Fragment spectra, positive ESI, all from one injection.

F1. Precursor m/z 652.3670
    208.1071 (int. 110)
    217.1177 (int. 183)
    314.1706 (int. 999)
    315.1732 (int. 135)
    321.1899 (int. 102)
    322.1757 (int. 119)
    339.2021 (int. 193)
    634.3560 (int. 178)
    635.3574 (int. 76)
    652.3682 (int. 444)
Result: C30H50N7O9+; most likely C30H49N7O9 as [M+H]+. No structure assigned. Likely class: Polypeptides. Eluted at 227 s.
Fragment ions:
634.3560 = C30H48N7O8+ loss of H2O
208.1071 = C10H14N3O2+
Structure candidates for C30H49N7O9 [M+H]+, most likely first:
CC(C)CC(NC(=O)C1CCCN1C(=O)C(N)CCC(N)=O)C(=O)N1CCCC1C(=O)N1CCCC1C(=O)NC(C(=O)O)C(C)O (in silico) (0.13)
something else (0.87)

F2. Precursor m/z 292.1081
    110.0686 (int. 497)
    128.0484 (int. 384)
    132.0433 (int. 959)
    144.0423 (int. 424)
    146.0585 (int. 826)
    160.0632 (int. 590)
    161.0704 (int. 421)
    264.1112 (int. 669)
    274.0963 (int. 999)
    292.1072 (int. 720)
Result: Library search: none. Candidate ion formulas, none certain: C17H14N3O2+ 0.48. Precursor loses H2O to 274.0963, CO to 264.1112. Eluted at 348 s.

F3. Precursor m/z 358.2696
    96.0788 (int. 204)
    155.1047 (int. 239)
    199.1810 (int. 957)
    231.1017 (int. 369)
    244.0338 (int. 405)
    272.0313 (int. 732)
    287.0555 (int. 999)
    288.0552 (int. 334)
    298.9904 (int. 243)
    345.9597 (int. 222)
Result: Best ion formula, uncertain: C18H36N3O4+. A better scan would help confirm this. Some main peaks are unassigned, so the spectrum may be mixed. Eluted at 398 s.

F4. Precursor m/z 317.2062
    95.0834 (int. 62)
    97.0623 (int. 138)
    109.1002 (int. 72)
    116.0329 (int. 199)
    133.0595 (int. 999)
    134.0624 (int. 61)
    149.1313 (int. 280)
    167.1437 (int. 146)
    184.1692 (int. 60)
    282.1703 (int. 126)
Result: Best ion formula, uncertain: C15H29N2O5+. A better scan would help confirm this. Eluted at 406 s.
Fragment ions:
282.1703 = C15H24NO4+ loss of H2O + NH3
184.1692 = C11H22NO+
149.1313 = C11H17+
133.0595 = C4H9N2O3+
116.0329 = C4H6NO3+
109.1002 = C8H13+
97.0623 = C6H9O+
95.0834 = C7H11+

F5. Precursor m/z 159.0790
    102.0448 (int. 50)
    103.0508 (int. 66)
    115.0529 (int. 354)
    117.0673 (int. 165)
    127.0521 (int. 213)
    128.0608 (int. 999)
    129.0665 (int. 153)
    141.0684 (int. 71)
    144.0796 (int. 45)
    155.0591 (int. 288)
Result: C11H11O+; most likely C11H10O as [M+H]+. No structure assigned. Likely class: Naphthalenes. Eluted at 426 s.
Fragment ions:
141.0684 = C11H9+ loss of H2O
127.0521 = C10H7+ loss of CH4O
117.0673 = C9H9+ loss of C2H2O
115.0529 = C9H7+ loss of C2H4O
Structure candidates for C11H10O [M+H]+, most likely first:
2-methoxynaphthalene, COc1ccc2ccccc2c1 (0.47)
1-(7-bicyclo[4.2.0]octa-1,3,5-trienylidene)propan-2-one, CC(=O)C=C1Cc2ccccc21 (0.08)
1-methoxynaphthalene, COc1cccc2ccccc12 (0.04)
something else (0.41)

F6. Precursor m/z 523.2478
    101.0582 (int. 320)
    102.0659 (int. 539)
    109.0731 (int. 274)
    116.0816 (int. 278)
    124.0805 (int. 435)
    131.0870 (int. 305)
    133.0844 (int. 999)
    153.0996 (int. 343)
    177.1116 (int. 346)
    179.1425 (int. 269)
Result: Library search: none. No formula scored well. Eluted at 492 s.

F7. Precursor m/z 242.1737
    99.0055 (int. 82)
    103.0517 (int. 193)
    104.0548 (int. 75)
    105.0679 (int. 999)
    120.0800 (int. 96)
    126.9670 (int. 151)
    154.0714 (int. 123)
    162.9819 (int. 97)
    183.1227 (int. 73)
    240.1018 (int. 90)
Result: Best ion formula, uncertain: C13H24NO3+. Eluted at 686 s.
Fragment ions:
120.0800 = C8H10N+
105.0679 = C8H9+
103.0517 = C8H7+
99.0055 = C4H3O3+

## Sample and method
Species: Photorhabdus
Mass spectrometer: impact
Preparation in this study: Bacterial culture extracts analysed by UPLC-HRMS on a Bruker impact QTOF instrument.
Study: Xenorhabdus Photorhabdus GoetheUni
MassIVE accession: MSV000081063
